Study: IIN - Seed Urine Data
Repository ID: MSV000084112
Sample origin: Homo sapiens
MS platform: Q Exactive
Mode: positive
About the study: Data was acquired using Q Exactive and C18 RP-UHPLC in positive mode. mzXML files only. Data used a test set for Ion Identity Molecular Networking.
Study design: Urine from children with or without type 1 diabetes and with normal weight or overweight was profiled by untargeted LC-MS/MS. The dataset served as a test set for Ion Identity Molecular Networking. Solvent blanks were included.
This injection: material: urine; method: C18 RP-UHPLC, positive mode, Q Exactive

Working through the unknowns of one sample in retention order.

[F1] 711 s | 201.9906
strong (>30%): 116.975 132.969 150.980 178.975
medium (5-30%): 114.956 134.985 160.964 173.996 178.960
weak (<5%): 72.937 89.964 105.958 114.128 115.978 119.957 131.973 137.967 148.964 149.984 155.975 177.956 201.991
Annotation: Reads as inorganic or metal-containing ion. Confidence 0.80.

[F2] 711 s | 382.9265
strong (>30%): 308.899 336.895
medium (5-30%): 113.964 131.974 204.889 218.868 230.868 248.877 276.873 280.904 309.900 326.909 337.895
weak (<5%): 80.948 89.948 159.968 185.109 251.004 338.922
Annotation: Reads as inorganic or metal-containing ion. Confidence 0.80.

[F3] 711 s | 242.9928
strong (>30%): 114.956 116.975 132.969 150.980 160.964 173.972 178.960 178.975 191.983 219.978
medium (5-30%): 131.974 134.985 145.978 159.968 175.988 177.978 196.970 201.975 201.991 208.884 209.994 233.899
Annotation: Reads as inorganic or metal-containing ion. Confidence 0.80.

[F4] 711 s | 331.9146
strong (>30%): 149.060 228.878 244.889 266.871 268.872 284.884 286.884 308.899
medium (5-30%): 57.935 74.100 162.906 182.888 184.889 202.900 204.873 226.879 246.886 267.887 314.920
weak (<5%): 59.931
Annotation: Reads as inorganic or metal-containing ion. Confidence 0.80.

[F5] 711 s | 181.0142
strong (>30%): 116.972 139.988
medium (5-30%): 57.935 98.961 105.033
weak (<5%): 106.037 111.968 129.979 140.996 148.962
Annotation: Reads as inorganic or metal-containing ion. Confidence 0.80.

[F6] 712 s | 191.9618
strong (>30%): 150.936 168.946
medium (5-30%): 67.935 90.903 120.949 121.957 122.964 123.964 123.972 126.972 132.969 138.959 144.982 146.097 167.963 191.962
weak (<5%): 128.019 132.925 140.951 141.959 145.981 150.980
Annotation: Reads as inorganic or metal-containing ion. Confidence 0.80.

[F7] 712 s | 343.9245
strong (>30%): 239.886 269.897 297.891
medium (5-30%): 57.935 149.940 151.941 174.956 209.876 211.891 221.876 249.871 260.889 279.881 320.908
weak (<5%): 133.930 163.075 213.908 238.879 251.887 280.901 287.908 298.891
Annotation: Reads as inorganic or metal-containing ion. Confidence 0.80.

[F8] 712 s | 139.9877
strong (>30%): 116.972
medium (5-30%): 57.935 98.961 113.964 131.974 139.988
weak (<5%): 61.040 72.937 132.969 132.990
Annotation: Reads as inorganic or metal-containing ion. Confidence 0.80.
